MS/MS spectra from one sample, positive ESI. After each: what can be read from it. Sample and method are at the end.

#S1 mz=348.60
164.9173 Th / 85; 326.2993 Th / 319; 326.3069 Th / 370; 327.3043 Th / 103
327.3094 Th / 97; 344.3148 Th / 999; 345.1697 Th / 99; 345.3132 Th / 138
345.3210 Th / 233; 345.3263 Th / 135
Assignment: Not annotated. Observed at 9.8 min.

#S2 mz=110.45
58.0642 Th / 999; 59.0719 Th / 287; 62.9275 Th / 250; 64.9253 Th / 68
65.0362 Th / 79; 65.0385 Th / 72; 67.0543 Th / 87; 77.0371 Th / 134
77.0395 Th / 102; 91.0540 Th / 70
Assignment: Not annotated. Observed at 9.8 min.

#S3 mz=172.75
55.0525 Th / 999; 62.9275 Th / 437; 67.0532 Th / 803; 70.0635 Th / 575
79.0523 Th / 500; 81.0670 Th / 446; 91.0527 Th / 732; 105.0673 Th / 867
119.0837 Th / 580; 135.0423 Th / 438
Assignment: No annotation. Observed at 9.8 min.

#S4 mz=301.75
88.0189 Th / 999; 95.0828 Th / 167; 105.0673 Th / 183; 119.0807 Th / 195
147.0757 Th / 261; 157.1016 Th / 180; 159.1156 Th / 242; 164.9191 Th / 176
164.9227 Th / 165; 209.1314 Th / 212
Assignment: No annotation. Observed at 9.8 min.

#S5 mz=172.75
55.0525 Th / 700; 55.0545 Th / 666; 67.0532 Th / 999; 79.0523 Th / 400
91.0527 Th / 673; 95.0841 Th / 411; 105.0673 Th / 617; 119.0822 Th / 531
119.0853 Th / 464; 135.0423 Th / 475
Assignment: No annotation. Observed at 9.8 min.

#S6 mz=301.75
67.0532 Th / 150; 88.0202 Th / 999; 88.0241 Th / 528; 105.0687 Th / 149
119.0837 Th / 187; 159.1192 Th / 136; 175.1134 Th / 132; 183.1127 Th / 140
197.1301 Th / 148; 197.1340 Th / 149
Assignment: Unassigned. Observed at 9.8 min.

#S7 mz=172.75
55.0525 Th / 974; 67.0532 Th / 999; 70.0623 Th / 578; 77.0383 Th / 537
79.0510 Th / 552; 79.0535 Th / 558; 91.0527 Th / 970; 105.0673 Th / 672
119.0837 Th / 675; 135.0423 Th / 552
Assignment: Unassigned. Observed at 9.8 min.

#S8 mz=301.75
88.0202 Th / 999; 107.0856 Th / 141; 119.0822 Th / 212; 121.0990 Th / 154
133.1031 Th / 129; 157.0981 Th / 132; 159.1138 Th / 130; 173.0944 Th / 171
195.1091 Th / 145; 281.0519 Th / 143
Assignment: Unknown. Observed at 9.8 min.

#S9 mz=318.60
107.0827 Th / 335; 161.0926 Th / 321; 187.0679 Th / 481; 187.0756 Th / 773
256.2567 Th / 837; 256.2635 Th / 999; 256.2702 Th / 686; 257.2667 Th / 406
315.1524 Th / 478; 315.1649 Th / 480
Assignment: Not annotated. Observed at 9.8 min.

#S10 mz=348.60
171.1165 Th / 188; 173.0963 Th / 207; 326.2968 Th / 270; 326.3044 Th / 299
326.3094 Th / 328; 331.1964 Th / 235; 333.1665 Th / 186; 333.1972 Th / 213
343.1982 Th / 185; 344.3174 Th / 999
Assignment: No confident match or formula. Observed at 9.8 min.

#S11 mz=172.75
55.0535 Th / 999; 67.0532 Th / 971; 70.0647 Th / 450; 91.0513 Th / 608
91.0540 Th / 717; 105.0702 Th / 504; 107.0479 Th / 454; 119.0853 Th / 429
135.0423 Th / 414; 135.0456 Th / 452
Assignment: Unassigned. Observed at 9.8 min.

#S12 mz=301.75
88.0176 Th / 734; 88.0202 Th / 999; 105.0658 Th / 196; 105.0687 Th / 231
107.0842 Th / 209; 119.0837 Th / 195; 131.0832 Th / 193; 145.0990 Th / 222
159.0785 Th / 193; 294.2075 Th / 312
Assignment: Unassigned. Observed at 9.8 min.

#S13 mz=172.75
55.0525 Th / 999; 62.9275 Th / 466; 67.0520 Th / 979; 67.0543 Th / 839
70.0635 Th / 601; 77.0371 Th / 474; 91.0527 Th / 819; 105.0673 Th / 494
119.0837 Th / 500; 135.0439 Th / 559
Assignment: Unknown. Observed at 9.8 min.

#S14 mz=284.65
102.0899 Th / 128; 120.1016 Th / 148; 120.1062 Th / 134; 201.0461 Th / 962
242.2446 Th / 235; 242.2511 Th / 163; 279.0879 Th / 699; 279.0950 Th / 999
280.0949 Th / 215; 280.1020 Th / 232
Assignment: Not annotated. Observed at 9.8 min.

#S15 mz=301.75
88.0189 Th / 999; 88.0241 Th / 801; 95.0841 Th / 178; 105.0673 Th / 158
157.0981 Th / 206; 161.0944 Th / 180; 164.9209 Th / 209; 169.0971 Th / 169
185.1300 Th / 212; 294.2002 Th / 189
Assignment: Unassigned. Observed at 9.8 min.

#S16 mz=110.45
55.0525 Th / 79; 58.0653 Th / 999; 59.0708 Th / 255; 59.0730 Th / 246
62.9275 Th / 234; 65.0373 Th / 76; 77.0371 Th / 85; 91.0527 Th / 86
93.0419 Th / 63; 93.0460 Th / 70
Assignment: No confident match or formula. Observed at 9.8 min.

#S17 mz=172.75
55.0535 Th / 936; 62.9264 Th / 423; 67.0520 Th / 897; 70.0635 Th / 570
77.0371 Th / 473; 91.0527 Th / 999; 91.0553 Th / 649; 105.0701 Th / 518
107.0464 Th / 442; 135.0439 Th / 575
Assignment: No annotation. Observed at 9.8 min.

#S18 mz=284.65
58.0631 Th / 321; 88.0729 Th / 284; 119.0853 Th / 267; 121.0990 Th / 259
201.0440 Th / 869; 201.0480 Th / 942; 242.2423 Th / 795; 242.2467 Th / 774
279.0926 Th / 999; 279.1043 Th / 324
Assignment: Unknown. Observed at 9.8 min.

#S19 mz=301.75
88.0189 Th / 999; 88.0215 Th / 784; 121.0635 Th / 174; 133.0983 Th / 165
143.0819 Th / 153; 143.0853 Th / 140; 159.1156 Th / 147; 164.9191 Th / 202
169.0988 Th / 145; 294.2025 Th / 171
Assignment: No annotation. Observed at 9.8 min.

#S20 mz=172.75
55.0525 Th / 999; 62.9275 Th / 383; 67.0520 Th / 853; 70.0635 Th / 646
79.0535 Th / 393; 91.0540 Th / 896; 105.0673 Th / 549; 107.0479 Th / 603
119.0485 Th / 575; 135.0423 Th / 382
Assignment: Not annotated. Observed at 9.8 min.

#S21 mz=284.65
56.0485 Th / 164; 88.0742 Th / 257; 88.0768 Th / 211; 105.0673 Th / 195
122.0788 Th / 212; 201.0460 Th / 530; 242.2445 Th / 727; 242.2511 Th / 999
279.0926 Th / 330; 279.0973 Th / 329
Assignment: No confident match or formula. Observed at 9.8 min.

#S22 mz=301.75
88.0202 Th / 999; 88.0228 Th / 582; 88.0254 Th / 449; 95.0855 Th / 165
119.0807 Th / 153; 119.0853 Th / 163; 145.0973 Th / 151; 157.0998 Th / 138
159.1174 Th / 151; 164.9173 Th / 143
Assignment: Fragments with one fitting formula: 95.0855 C7H11+. Observed at 9.8 min.

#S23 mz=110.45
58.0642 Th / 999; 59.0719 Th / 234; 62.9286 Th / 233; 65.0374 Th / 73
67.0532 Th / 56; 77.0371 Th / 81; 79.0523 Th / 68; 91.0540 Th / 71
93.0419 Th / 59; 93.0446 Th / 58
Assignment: No annotation. Observed at 9.9 min.

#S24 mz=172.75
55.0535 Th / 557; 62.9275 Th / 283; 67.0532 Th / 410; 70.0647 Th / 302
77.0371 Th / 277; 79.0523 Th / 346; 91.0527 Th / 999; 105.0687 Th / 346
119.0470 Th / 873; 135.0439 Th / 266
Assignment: No annotation. Observed at 9.9 min.

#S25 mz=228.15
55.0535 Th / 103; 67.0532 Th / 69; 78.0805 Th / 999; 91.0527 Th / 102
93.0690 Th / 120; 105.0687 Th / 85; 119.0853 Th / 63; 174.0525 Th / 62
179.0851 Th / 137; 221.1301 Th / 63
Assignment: Fragments with one fitting formula: 119.0853 C9H11+. Observed at 9.9 min.

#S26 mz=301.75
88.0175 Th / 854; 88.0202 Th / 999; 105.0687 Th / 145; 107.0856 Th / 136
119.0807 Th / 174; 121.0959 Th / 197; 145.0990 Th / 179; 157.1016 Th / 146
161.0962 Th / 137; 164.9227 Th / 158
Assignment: Unassigned. Observed at 9.9 min.

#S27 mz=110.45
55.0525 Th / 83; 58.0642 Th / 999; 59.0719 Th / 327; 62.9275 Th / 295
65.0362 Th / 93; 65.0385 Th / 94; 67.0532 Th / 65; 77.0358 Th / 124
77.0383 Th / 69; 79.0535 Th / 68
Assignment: No annotation. Observed at 9.9 min.

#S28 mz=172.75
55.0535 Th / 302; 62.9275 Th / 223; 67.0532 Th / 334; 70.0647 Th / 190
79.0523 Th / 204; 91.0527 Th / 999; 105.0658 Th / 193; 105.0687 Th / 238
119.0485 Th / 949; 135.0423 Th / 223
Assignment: Not annotated. Observed at 9.9 min.

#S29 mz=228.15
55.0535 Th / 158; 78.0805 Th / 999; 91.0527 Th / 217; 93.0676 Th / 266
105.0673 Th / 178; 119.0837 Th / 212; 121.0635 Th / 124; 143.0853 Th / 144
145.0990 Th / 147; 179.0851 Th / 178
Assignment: Fragments with one fitting formula: 143.0853 C11H11+. Observed at 9.9 min.

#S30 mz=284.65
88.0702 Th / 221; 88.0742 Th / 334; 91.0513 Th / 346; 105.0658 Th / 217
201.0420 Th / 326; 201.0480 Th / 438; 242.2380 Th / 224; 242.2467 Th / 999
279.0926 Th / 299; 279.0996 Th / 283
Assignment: No annotation. Observed at 9.9 min.

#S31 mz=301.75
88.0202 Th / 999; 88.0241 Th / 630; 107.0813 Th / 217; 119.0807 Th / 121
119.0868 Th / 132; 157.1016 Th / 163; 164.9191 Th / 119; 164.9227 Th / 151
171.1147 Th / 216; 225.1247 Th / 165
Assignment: Not annotated. Observed at 9.9 min.

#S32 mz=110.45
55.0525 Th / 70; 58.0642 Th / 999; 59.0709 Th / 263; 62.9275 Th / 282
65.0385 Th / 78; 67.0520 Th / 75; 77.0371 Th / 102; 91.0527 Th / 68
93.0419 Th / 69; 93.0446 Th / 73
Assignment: Not annotated. Observed at 9.9 min.

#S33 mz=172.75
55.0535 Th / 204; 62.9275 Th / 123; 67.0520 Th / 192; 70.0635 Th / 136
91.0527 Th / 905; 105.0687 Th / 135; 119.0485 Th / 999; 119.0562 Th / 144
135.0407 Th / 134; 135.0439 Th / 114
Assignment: Unknown. Observed at 9.9 min.

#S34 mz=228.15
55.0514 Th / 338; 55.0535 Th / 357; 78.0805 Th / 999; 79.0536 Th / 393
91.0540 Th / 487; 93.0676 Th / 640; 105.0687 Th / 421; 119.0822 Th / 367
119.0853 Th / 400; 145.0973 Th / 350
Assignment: Fragments with one fitting formula: 119.0853 C9H11+, 91.0540 C7H7+. Observed at 9.9 min.

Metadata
Organism listed for the study: Water
Preparation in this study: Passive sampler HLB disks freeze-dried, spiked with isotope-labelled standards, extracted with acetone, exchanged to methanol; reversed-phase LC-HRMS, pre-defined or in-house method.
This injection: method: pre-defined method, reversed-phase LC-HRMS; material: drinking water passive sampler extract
Tags: Network
